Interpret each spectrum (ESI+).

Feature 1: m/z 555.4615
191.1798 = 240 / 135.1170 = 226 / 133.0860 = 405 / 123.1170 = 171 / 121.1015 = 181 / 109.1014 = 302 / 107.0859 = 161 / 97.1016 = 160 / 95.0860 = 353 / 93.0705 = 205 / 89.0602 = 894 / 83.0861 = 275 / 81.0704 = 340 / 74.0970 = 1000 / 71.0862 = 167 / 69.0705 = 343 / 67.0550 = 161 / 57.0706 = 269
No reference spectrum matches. No formula scored well. By mass alone: 109.1014 C8H13+, 107.0859 C8H11+, 97.1016 C7H13+, 95.0860 C7H11+, 89.0602 C4H9O2+, 83.0861 C6H11+, 81.0704 C6H9+, 74.0970 C4H12N+. Often a marker: 89.0602 (polyethylene glycol unit); isomers are possible. RT 10.6 min.

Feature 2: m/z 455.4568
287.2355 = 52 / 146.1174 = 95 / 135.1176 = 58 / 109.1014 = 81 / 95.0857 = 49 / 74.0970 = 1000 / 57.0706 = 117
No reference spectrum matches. Tentative formulas, best first: C28H59N2O2+ (66% of fragment height). By mass alone: 146.1174 C7H16NO2+, 109.1014 C8H13+, 74.0970 C4H12N+. RT 10.6 min.

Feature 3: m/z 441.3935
388.2469 = 121 / 387.2450 = 409 / 331.1820 = 191 / 303.3368 = 125 / 123.1171 = 90 / 121.1016 = 130 / 109.1016 = 121 [C8H13+] / 107.0858 = 117 [C8H11+] / 95.0860 = 187 [C7H11+] / 85.1016 = 147 [C6H13+] / 83.0860 = 248 [C6H11+] / 81.0705 = 174 [C6H9+] / 74.0970 = 1000 / 71.0860 = 189 [C5H11+] / 69.0706 = 323 [C5H9+] / 67.0547 = 96 [C5H7+] / 57.0706 = 455 [C4H9+] / 55.0549 = 156 [C4H7+]
Ion formula C27H53O4+; adduct and structure open. RT 10.6 min.

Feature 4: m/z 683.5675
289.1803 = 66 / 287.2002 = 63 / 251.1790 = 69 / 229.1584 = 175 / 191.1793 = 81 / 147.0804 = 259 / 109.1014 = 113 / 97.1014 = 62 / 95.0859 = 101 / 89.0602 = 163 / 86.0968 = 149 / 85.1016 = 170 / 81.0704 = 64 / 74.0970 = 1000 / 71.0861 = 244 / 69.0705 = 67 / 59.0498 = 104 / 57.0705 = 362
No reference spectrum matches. No formula scored well. By mass alone: 147.0804 C10H11O+, 109.1014 C8H13+, 97.1014 C7H13+, 95.0859 C7H11+, 89.0602 C4H9O2+, 86.0968 C5H12N+, 85.1016 C6H13+, 81.0704 C6H9+, 74.0970 C4H12N+, 71.0861 C5H11+. Often a marker: 89.0602 (polyethylene glycol unit); isomers are possible. RT 10.6 min.

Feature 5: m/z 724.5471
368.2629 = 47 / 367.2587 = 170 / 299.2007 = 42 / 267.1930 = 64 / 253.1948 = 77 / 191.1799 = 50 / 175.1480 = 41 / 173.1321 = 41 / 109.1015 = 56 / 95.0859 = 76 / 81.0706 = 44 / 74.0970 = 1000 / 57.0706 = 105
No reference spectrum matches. No formula scored well. By mass alone: 109.1015 C8H13+, 95.0859 C7H11+. RT 10.6 min.

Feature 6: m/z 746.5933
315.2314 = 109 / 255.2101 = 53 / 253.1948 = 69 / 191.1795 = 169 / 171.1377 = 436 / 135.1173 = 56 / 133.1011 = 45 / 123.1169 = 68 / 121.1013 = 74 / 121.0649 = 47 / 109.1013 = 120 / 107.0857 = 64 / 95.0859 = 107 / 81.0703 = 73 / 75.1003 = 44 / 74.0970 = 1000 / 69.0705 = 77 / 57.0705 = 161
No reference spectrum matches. Tentative formulas, best first: C45H80NO7+ (80% of fragment height). The first would be C45H79NO7 as [M+H]+. Under C45H80NO7+: fragment formulas: 315.2314 C21H31O2+, 255.2101 C19H27+, 253.1948 C19H25+, 191.1795 C14H23+, 171.1377 C10H19O2+, 121.0649 C8H9O+, 109.1013 C8H13+, 107.0857 C8H11+, 95.0859 C7H11+, 81.0703 C6H9+, 74.0970 C4H12N+, 69.0705 C5H9+, 57.0705 C4H9+. RT 10.6 min.

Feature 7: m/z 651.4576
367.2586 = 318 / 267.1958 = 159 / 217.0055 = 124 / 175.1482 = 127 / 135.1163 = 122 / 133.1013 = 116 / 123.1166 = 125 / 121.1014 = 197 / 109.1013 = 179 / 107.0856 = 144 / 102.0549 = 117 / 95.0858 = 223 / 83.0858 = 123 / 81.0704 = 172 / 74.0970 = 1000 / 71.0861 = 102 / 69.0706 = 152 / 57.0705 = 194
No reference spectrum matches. Tentative formulas, best first: C36H63N2O8+ (74% of fragment height). By mass alone: 109.1013 C8H13+, 107.0856 C8H11+, 102.0549 C4H8NO2+, 95.0858 C7H11+, 83.0858 C6H11+, 81.0704 C6H9+, 74.0970 C4H12N+. RT 10.6 min.

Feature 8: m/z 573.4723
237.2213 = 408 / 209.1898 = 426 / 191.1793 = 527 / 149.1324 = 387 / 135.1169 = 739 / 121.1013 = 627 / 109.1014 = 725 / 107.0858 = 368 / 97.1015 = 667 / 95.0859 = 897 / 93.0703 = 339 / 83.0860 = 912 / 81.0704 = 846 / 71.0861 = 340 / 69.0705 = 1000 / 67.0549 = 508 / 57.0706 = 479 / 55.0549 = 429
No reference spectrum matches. No formula scored well. By mass alone: 149.1324 C11H17+, 109.1014 C8H13+, 107.0858 C8H11+, 97.1015 C7H13+, 95.0859 C7H11+, 93.0703 C7H9+, 83.0860 C6H11+, 81.0704 C6H9+, 71.0861 C5H11+. RT 10.6 min.

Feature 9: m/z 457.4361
191.1794 = 85 [C14H23+] / 146.1177 = 113 [C7H16NO2+] / 135.1171 = 65 / 123.1176 = 42 / 109.1018 = 93 [C8H13+] / 105.0091 = 42 / 95.0860 = 47 [C7H11+] / 74.0970 = 1000 [C4H12N+] / 57.0706 = 132 [C4H9+]
Tentative composition C27H57N2O3+. RT 10.6 min.

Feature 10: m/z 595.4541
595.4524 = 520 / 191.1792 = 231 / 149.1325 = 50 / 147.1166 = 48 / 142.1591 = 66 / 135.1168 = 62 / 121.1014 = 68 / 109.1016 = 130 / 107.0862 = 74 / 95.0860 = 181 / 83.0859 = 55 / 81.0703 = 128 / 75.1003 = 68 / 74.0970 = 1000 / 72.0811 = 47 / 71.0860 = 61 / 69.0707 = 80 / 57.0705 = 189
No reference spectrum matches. No formula scored well. By mass alone: 149.1325 C11H17+, 142.1591 C9H20N+, 109.1016 C8H13+, 95.0860 C7H11+, 83.0859 C6H11+, 81.0703 C6H9+, 74.0970 C4H12N+, 71.0860 C5H11+. RT 10.6 min.

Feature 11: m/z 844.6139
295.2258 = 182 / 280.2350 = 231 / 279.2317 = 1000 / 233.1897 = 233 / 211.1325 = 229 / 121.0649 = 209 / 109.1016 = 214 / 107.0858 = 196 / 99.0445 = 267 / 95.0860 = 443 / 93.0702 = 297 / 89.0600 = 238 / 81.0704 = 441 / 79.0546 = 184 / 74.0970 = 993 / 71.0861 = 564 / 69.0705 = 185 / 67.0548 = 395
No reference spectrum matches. No formula scored well. By mass alone: 121.0649 C8H9O+, 109.1016 C8H13+, 107.0858 C8H11+, 99.0445 C5H7O2+, 95.0860 C7H11+, 93.0702 C7H9+, 89.0600 C4H9O2+, 81.0704 C6H9+, 79.0546 C6H7+, 74.0970 C4H12N+. Often a marker: 89.0600 (polyethylene glycol unit); isomers are possible. RT 10.7 min.

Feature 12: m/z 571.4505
285.2206 = 254 / 267.2101 = 206 / 225.1630 = 260 / 197.1327 = 341 [C15H17+] / 191.1793 = 412 [C14H23+] / 185.1328 = 220 [C14H17+] / 173.1324 = 454 / 159.1166 = 317 / 155.0856 = 347 [C12H11+] / 135.1169 = 223 / 121.1016 = 263 / 109.1014 = 491 [C8H13+] / 107.0860 = 304 [C8H11+] / 95.0859 = 738 [C7H11+] / 89.0601 = 360 / 81.0704 = 336 [C6H9+] / 74.0970 = 1000 / 69.0704 = 197 [C5H9+]
Tentative composition C40H59O2+. RT 10.7 min.

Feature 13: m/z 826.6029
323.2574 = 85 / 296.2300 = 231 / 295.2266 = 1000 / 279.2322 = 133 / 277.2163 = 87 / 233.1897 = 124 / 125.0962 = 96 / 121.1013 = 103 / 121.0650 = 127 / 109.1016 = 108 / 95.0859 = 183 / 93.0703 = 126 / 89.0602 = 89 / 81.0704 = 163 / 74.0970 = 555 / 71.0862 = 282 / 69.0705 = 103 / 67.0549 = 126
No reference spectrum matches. No formula scored well. By mass alone: 125.0962 C8H13O+, 121.0650 C8H9O+, 109.1016 C8H13+, 95.0859 C7H11+, 93.0703 C7H9+, 89.0602 C4H9O2+, 81.0704 C6H9+. RT 10.7 min.

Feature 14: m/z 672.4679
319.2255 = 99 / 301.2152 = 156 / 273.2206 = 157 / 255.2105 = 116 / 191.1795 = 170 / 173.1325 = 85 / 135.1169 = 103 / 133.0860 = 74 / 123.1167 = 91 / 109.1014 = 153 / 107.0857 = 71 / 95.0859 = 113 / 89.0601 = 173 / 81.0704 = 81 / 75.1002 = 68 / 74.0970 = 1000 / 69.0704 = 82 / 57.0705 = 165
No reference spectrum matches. No formula scored well. By mass alone: 109.1014 C8H13+, 107.0857 C8H11+, 95.0859 C7H11+, 89.0601 C4H9O2+, 81.0704 C6H9+, 74.0970 C4H12N+, 69.0704 C5H9+. Often a marker: 89.0601 (polyethylene glycol unit); isomers are possible. RT 10.7 min.

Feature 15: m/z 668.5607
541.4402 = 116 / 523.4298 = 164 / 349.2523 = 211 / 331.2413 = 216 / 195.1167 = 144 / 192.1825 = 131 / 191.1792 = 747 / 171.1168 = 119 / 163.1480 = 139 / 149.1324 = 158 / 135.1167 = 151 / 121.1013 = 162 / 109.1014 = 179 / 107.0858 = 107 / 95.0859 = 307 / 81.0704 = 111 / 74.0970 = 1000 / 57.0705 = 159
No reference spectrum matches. No formula scored well. By mass alone: 163.1480 C12H19+, 149.1324 C11H17+, 109.1014 C8H13+, 107.0858 C8H11+, 95.0859 C7H11+, 81.0704 C6H9+, 74.0970 C4H12N+. RT 10.7 min.

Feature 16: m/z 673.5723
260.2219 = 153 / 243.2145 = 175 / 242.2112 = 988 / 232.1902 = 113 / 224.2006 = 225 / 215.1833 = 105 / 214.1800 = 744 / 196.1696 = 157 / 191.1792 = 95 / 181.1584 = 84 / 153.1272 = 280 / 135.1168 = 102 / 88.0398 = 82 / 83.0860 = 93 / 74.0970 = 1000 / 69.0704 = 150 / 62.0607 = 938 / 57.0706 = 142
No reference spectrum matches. No formula scored well. By mass alone: 153.1272 C10H17O+, 88.0398 C3H6NO2+, 83.0860 C6H11+, 74.0970 C4H12N+, 69.0704 C5H9+. RT 10.8 min.

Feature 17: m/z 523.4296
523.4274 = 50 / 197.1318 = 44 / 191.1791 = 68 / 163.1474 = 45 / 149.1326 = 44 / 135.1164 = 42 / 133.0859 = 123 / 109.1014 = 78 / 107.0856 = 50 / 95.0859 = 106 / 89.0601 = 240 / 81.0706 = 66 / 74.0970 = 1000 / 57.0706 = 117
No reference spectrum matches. No formula scored well. By mass alone: 109.1014 C8H13+, 107.0856 C8H11+, 95.0859 C7H11+, 89.0601 C4H9O2+. Often a marker: 89.0601 (polyethylene glycol unit); isomers are possible. RT 10.8 min.

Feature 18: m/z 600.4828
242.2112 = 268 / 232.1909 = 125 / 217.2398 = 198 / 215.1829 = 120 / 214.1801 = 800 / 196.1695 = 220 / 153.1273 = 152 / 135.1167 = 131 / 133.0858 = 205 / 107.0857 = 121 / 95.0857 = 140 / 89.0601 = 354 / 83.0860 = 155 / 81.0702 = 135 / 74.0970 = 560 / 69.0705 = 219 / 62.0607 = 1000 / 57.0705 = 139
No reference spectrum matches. No formula scored well. By mass alone: 153.1273 C10H17O+, 107.0857 C8H11+, 95.0857 C7H11+, 89.0601 C4H9O2+, 83.0860 C6H11+, 81.0702 C6H9+. Often a marker: 89.0601 (polyethylene glycol unit); isomers are possible. RT 10.8 min.

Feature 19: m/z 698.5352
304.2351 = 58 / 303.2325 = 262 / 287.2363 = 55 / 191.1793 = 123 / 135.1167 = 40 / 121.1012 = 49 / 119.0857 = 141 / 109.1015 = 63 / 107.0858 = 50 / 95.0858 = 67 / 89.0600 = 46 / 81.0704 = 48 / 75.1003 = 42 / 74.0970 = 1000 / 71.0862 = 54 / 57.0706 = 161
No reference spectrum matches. No formula scored well. By mass alone: 119.0857 C9H11+, 109.1015 C8H13+, 95.0858 C7H11+. RT 10.8 min.

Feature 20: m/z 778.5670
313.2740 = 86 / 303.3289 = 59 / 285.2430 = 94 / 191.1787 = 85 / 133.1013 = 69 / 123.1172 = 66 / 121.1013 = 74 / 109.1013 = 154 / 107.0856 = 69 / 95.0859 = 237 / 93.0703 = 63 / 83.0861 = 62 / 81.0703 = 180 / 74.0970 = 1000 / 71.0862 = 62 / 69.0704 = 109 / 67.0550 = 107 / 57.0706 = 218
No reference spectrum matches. No formula scored well. By mass alone: 109.1013 C8H13+, 107.0856 C8H11+, 95.0859 C7H11+, 93.0703 C7H9+, 83.0861 C6H11+, 81.0703 C6H9+, 74.0970 C4H12N+. RT 10.8 min.

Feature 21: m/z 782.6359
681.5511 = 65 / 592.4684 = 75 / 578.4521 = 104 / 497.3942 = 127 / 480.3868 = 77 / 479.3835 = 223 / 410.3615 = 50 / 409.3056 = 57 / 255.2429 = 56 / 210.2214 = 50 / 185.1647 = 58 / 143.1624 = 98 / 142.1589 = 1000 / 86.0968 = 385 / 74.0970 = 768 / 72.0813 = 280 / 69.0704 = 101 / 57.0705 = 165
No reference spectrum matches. No formula scored well. By mass alone: 142.1589 C9H20N+, 86.0968 C5H12N+, 74.0970 C4H12N+, 72.0813 C4H10N+, 69.0704 C5H9+. Often a marker: 86.0968 (leucine or isoleucine immonium); isomers are possible. RT 10.8 min.

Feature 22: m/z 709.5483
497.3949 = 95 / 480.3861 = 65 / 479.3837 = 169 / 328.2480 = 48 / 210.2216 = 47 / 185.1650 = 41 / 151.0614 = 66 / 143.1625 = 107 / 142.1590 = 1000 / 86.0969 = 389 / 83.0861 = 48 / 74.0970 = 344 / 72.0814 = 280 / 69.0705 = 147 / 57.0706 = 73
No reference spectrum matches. No formula scored well. By mass alone: 151.0614 C6H7N4O+, 142.1590 C9H20N+, 86.0969 C5H12N+. Often a marker: 86.0969 (leucine or isoleucine immonium); isomers are possible. RT 10.8 min.

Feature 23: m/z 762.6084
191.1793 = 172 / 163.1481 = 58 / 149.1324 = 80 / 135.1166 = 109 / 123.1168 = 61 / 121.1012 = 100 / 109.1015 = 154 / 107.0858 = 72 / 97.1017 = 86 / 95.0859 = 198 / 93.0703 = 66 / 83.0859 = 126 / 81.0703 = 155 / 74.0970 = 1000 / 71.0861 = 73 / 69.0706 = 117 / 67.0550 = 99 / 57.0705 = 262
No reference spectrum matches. No formula scored well. By mass alone: 163.1481 C12H19+, 149.1324 C11H17+, 109.1015 C8H13+, 107.0858 C8H11+, 97.1017 C7H13+, 95.0859 C7H11+, 93.0703 C7H9+, 83.0859 C6H11+, 81.0703 C6H9+, 74.0970 C4H12N+, 71.0861 C5H11+. RT 10.8 min.

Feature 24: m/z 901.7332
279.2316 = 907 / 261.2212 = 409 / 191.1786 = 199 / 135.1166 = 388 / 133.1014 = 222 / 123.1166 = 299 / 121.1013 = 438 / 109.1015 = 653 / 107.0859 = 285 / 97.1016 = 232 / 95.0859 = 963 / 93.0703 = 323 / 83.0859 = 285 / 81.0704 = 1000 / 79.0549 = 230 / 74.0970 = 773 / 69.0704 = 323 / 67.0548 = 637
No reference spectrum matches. No formula scored well. By mass alone: 109.1015 C8H13+, 107.0859 C8H11+, 97.1016 C7H13+, 95.0859 C7H11+, 93.0703 C7H9+, 83.0859 C6H11+, 81.0704 C6H9+, 69.0704 C5H9+. RT 10.8 min.

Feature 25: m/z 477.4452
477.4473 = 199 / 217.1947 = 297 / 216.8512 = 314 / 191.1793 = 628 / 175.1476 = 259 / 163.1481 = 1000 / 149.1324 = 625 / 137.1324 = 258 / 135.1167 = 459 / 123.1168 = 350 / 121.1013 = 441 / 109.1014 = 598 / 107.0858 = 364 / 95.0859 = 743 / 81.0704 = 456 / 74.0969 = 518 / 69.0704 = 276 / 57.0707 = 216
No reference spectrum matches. No formula scored well. By mass alone: 163.1481 C12H19+, 149.1324 C11H17+, 137.1324 C10H17+, 109.1014 C8H13+, 107.0858 C8H11+, 95.0859 C7H11+, 81.0704 C6H9+, 74.0969 C4H12N+. RT 10.8 min.

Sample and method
Source given for the study: environmental samples
Acquired on: Q Exactive HF
Preparation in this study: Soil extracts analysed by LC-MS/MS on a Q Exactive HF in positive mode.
Method: positive mode LC-MS/MS, Q Exactive HF
Material: forest soil
Setting: forest
Title: Tuebingen Forest Soil Meta-Metabolome
Keywords: Soil, Meta-Metabolome
MassIVE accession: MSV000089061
